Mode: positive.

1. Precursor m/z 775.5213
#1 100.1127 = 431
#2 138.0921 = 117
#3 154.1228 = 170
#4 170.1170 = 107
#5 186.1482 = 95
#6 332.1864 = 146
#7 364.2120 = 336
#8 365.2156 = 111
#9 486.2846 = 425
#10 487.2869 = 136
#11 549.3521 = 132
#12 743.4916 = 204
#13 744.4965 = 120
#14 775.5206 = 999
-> Losses from the precursor: CH4O to 743.4916. Small ions: 138.0921 C8H12NO+, 100.1127 C6H14N+. Retention time: 217 s.

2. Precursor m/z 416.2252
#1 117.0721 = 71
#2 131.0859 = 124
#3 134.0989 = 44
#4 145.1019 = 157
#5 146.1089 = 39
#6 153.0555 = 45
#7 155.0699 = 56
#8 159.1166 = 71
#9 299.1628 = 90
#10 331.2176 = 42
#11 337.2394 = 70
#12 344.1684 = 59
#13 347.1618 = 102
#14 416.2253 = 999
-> Best ion formula, uncertain: C24H34NO3S+. A better scan would help confirm this. Retention time: 217 s.
Annotated peaks: 117.0721: C6H13S+; 131.0859: C10H11+; 134.0989: C6H16NS+; 145.1019: C11H13+; 146.1089: C11H14+•; 153.0555: C8H9O3+; 155.0699: C8H11O3+; 159.1166: C12H15+; 299.1628: C19H23O3+; 337.2394: C23H31NO+•; 344.1684: C20H26NO2S+ loss of C4H8O; 416.2253: C24H34NO3S+ precursor

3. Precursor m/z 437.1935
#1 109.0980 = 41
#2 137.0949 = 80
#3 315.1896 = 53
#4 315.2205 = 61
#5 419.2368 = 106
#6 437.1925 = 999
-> Best ion formula, uncertain: C24H30NaO6+. A better scan would help confirm this. Retention time: 231 s.

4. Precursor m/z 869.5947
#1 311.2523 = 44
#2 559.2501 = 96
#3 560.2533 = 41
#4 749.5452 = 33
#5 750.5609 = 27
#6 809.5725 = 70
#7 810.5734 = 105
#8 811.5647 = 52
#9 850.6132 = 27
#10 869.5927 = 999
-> Best ion formula, uncertain: C46H86NaO13+. Another ion of the same compound would help confirm this. Retention time: 236 s.

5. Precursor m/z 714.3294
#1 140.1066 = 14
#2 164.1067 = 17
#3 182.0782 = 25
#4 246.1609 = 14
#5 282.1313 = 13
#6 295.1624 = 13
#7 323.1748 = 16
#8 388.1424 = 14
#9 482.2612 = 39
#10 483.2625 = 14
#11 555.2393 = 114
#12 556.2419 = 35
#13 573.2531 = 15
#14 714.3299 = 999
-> Ion C37H49N5NaO6S+, likely [M+Na]+ of C37H49N5O6S; structure open. Retention time: 242 s.
Annotated peaks: 140.1066: C8H14NO+; 164.1067: C10H14NO+; 246.1609: C14H20N3O+; 714.3299: C37H49N5NaO6S+ precursor

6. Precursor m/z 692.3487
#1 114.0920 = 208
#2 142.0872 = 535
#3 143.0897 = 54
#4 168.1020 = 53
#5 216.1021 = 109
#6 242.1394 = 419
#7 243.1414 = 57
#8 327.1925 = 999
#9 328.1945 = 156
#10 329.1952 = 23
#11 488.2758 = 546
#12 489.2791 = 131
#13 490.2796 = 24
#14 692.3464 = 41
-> Ion C37H50N5O6S+, likely [M+H]+ of C37H49N5O6S; structure open. Another ion of the same compound would help confirm this. Retention time: 244 s.
Annotated peaks: 114.0920: C6H12NO+; 142.0872: C7H12NO2+; 168.1020: C9H14NO2+; 216.1021: C13H14NO2+; 692.3464: C37H50N5O6S+ precursor

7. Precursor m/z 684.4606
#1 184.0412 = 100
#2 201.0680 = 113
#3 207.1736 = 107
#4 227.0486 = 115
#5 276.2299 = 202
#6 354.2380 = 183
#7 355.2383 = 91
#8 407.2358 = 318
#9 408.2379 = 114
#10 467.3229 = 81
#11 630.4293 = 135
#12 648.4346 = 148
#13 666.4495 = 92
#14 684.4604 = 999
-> Losses from the precursor: H2O to 666.4495, 3 H2O to 630.4293. Retention time: 261 s.

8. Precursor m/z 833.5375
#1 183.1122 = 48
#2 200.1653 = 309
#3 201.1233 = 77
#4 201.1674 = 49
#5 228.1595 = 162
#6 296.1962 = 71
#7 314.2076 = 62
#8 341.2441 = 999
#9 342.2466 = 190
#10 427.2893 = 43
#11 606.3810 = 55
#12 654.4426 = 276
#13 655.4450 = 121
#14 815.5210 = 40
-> Ion C43H73N6O10+, likely [M+H]+ of C43H72N6O10; structure open. Class: Carboxylic acids and derivatives. Retention time: 268 s.
Annotated peaks: 183.1122: C9H15N2O2+; 200.1653: C11H22NO2+; 201.1233: C9H17N2O3+; 228.1595: C12H22NO3+; 296.1962: C15H26N3O3+; 314.2076: C15H28N3O4+; 654.4426: C33H60N5O8+

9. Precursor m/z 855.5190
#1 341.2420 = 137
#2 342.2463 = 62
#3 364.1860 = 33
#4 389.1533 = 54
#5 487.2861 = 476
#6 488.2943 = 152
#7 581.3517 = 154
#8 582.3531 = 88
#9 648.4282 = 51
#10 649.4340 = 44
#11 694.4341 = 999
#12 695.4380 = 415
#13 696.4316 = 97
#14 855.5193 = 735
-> Ion C43H72N6NaO10+, likely [M+Na]+ of C43H72N6O10; structure open. Another ion of the same compound would help confirm this. Retention time: 271 s.

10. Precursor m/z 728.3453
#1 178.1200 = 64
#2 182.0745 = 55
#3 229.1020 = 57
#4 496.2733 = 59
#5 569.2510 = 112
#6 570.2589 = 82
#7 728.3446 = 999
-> Best ion formula, uncertain: C41H47N5NaO6+. A better scan would help confirm this. Retention time: 273 s.
Annotated peaks: 178.1200: C9H17NNaO+; 229.1020: C18H13+; 728.3446: C41H47N5NaO6+ precursor

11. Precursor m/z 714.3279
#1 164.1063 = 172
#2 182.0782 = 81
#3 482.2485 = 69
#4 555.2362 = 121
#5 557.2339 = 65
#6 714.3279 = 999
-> Best ion formula, uncertain: C37H49N5NaO6S+. A better scan would help confirm this. Retention time: 274 s.
Annotated peaks: 164.1063: C10H14NO+; 714.3279: C37H49N5NaO6S+ precursor

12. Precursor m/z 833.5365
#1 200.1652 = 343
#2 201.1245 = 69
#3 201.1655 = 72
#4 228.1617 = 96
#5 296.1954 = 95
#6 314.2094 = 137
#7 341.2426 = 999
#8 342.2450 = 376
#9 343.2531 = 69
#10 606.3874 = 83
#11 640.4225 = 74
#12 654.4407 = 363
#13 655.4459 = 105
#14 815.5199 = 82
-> Ion C43H73N6O10+, likely [M+H]+ of C43H72N6O10; structure open. Class: Carboxylic acids and derivatives. Retention time: 297 s.
Annotated peaks: 200.1652: C11H22NO2+; 201.1245: C9H17N2O3+; 606.3874: C31H52N5O7+; 640.4225: C38H58NO7+

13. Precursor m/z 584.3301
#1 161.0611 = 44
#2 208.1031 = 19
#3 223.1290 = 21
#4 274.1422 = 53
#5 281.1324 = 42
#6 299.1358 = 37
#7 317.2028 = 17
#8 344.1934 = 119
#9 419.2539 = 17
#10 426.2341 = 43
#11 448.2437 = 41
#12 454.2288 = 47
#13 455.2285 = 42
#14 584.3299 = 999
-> Best ion formula, uncertain: C30H47N3NaO7+. Retention time: 299 s.
Annotated peaks: 299.1358: C15H20N2NaO3+; 344.1934: C17H27N3NaO3+; 426.2341: C22H33N3NaO4+; 454.2288: C23H33N3NaO5+; 584.3299: C30H47N3NaO7+ precursor

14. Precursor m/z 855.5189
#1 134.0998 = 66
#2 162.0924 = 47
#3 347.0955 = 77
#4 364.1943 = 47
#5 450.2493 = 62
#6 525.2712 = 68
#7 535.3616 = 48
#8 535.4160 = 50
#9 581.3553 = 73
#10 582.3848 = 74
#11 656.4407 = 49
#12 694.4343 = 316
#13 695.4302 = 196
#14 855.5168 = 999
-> Ion C43H72N6NaO10+, likely [M+Na]+ of C43H72N6O10; structure open. Another ion of the same compound would help confirm this. Retention time: 302 s.
Annotated peaks: 162.0924: C10H12NO+; 855.5168: C43H72N6NaO10+ precursor

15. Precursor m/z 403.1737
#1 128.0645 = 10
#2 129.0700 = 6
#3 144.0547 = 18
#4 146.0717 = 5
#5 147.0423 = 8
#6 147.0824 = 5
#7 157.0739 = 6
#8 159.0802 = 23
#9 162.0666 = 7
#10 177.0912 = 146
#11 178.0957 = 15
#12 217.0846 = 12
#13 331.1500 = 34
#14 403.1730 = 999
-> Ion C20H28NaO7+, likely [M+Na]+ of C20H28O7; structure open. Retention time: 310 s.
Annotated peaks: 129.0700: C10H9+; 144.0547: C8H9NaO+•; 147.0423: C7H8NaO2+; 159.0802: C11H11O+; 177.0912: C11H13O2+; 331.1500: C17H24NaO5+ loss of C3H4O2; 403.1730: C20H28NaO7+ precursor
Ranked candidates for C20H28O7 [M+Na]+: CCCc1cccc(OC)c1C(=O)OC(C(=O)OC(C)C(=O)O)C(C)CC (in silico), p=0.12; none of these, p=0.88

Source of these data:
Organism: Cyanobacteria
Instrument: maXis
Dataset: Cyanobacteria Plate 32 33 34
